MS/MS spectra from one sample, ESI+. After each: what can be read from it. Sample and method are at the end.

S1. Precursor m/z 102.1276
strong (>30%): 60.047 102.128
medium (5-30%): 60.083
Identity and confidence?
Best ion formula, uncertain: C6H16N+. RT 1.3 min.

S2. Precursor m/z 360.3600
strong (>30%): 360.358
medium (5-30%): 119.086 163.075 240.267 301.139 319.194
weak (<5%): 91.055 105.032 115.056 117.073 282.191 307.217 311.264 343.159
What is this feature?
Low-mass fragments fit 119.086 C9H11+, 91.055 C7H7+. RT 1.8 min.

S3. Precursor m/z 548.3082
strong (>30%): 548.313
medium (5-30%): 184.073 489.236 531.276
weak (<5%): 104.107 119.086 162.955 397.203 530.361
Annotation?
Losses from the precursor: C3H9N to 489.236. Low-mass fragments fit 119.086 C9H11+, 104.107 C5H14NO+. RT 1.8 min.

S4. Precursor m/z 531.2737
strong (>30%): 119.085 [C9H11+] 531.272 [C33H39O6+ precursor]
medium (5-30%): 133.064 [C9H9O+] 235.147 263.127 [C15H19O4+] 307.118 [C16H19O6+] 397.201 [C24H29O5+] 411.179 [C24H27O6+]
weak (<5%): 243.101 [C15H15O3+]
Identity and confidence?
Best ion formula, uncertain: C33H39O6+. Another ion of the same compound would help confirm this. RT 2.1 min.

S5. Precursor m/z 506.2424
strong (>30%): 377.091 [C15H23O7P2+] 433.152 [C19H31O7P2+ loss of C4H11N] 489.217 [C23H39O7P2+ loss of NH3]
medium (5-30%): 147.021 [C5H8O3P+] 321.029 [C11H15O7P2+] 506.245 [C23H42NO7P2+ precursor]
Best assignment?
Likely formula C23H38O7P2 ([M+NH4]+, ion C23H42NO7P2+). RT 2.2 min.
Candidates for C23H38O7P2 [M+NH4]+, with the chance of each: CC(C)(C)c1cc(C(C)(C)C)c(OP2OCC3(CO2)COP(=O)(O)OC3)c(C(C)(C)C)c1 (in silico), p=0.18; not listed, p=0.82

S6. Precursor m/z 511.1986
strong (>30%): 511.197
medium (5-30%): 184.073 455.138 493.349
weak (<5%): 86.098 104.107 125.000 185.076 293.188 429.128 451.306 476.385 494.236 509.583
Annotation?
Losses from the precursor: C4H8 to 455.138. Low-mass fragments fit 104.107 C5H14NO+. Often a marker: 104.107 (choline); isomers are possible. RT 2.2 min.

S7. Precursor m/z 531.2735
strong (>30%): 119.086 [C9H11+] 531.274 [C33H39O6+ precursor]
medium (5-30%): 133.064 [C9H9O+] 263.127 [C15H19O4+] 397.200 [C24H29O5+] 411.182 [C24H27O6+]
weak (<5%): 235.146 279.120 307.117 [C16H19O6+] 472.310
Identity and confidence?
Best ion formula, uncertain: C33H39O6+. Another ion of the same compound would help confirm this. RT 2.3 min.

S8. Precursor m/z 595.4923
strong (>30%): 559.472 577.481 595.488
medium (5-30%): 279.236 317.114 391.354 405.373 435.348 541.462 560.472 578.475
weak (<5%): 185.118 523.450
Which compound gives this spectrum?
Losses from the precursor: H2O to 577.481, 2 H2O to 559.472. RT 2.4 min.

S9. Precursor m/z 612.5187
strong (>30%): 559.471 [C36H63O4+ loss of 2 H2O + NH3] 577.481 [C36H65O5+ loss of H2O + NH3] 595.492 [C36H67O6+ loss of NH3] 612.514 [C36H70NO6+ precursor]
medium (5-30%): 279.230 375.361 [C26H47O+] 391.356 [C26H47O2+] 405.370 435.346 525.375 541.461 [C36H61O3+ loss of H9NO3]
weak (<5%): 315.250
Annotation?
Likely formula C36H66O6 ([M+NH4]+, ion C36H70NO6+). RT 2.4 min.

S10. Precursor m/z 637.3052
strong (>30%): 581.241 [C29H43O8P2+ loss of C4H8] 637.304 [C33H51O8P2+ precursor]
medium (5-30%): 337.023 [C11H15O8P2+] 393.085 [C15H23O8P2+] 525.179 [C25H35O8P2+]
weak (<5%): 469.116 [C21H27O8P2+]
Annotation?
Best ion formula, uncertain: C33H51O8P2+. Another ion of the same compound would help confirm this. RT 2.7 min.

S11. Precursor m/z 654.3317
strong (>30%): 581.241 [C29H43O8P2+ loss of C4H11N] 637.303 [C33H51O8P2+ loss of NH3]
medium (5-30%): 525.180 [C25H35O8P2+] 654.330 [C33H54NO8P2+ precursor]
What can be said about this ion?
[M+NH4]+ of C33H50O8P2; best candidate, uncertain: CC(C)(C)c1ccc(OP2(=O)OCC3(CO2)COP(=O)(Oc2ccc(C(C)(C)C)cc2C(C)(C)C)OC3)c(C(C)(C)C)c1. RT 2.7 min.
Candidates for C33H50O8P2 [M+NH4]+, with the chance of each: CC(C)(C)c1ccc(OP2(=O)OCC3(CO2)COP(=O)(Oc2ccc(C(C)(C)C)cc2C(C)(C)C)OC3)c(C(C)(C)C)c1, p=0.63; not listed, p=0.37

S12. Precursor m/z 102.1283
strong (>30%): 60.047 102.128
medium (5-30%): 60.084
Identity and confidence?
Best ion formula, uncertain: C6H16N+. RT 2.8 min.

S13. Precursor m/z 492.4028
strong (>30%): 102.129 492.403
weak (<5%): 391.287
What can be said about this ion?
Tentative formulas, best first: C30H54NO4+ (score 0.52, explains 43%). If right, neutral C30H53NO4, [M+H]+. Assuming C30H54NO4+: main product ions: 391.287 C24H39O4+, 102.129 C6H16N+. RT 3.6 min.

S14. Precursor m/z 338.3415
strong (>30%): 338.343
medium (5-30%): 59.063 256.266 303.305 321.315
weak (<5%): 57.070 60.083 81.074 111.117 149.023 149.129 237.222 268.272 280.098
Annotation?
Ion formula C22H44NO+; adduct and structure open. RT 4.1 min.

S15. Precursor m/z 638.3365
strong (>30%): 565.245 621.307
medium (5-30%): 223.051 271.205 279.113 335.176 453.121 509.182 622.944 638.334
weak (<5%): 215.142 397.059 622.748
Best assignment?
Best ion formula, uncertain: C33H54NO7P2+. Another ion of the same compound would help confirm this. RT 4.7 min.

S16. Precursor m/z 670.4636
strong (>30%): 385.294 [C22H41O5+] 519.367 [C31H51O6+] 653.443 [C40H61O7+ loss of NH3] 670.469 [C40H64NO7+ precursor]
medium (5-30%): 119.085 [C9H11+] 239.238 [C16H31O+] 501.356 [C31H49O5+]
weak (<5%): 367.295 533.357
Identity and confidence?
Best ion formula, uncertain: C40H64NO7+. RT 5.1 min.

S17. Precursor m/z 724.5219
strong (>30%): 724.528 [C41H75NO7P+ precursor]
medium (5-30%): 335.257 [C21H35O3+] 337.272 [C21H37O3+] 388.257 390.282 583.503
weak (<5%): 135.114 285.255 429.352 460.261 464.327 [C27H47NO3P+] 484.289 706.510 706.534
What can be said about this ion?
Likely the lipid PE O-36:5 (C41H74NO7P, [M+H]+). RT 6.4 min.

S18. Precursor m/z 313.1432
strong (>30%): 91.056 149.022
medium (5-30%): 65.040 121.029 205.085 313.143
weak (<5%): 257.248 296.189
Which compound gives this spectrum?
Ion formula C19H21O4+; adduct and structure open. This scan alone may not settle the call. RT 7.9 min.

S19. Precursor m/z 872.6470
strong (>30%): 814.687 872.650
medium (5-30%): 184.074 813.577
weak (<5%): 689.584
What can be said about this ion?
Ion formula C50H92NNaO7P+; adduct and structure open. RT 7.9 min.

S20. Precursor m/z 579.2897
strong (>30%): 301.140 [C16H22NaO4+]
medium (5-30%): 579.291 [C32H44NaO8+ precursor]
What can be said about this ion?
Best ion formula, uncertain: C32H44NaO8+. RT 11.0 min.

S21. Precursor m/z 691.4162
strong (>30%): 413.266 [C24H38NaO4+] 691.417 [C40H60NaO8+ precursor]
medium (5-30%): 301.140 [C16H22NaO4+] 369.351 370.356
Best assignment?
Best ion formula, uncertain: C40H60NaO8+. RT 11.1 min.

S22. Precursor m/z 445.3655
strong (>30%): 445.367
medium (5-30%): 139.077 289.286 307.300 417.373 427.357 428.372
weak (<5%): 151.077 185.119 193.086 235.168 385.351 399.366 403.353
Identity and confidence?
Best ion formula, uncertain: C29H49O3+. RT 11.3 min.

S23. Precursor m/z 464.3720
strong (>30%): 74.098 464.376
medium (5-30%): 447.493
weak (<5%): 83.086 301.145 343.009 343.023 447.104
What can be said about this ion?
Best ion formula, uncertain: C28H50NO4+. This scan alone may not settle the call. RT 11.3 min.

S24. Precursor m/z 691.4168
strong (>30%): 301.141 [C16H22NaO4+] 413.267 691.419 [C40H60NaO8+ precursor]
medium (5-30%): 369.352 [C27H45+] 370.355
Best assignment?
Best ion formula, uncertain: C40H60NaO8+. RT 11.3 min.

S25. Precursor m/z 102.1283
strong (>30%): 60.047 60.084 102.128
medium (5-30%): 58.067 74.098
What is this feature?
Best ion formula, uncertain: C6H16N+. RT 11.4 min.

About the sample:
Sample origin: Homo sapiens
Material: plasma
Neuropathy: absent
Clinical group: normoglycemic
Method: reversed-phase LC-MS positive mode QTOF
Study: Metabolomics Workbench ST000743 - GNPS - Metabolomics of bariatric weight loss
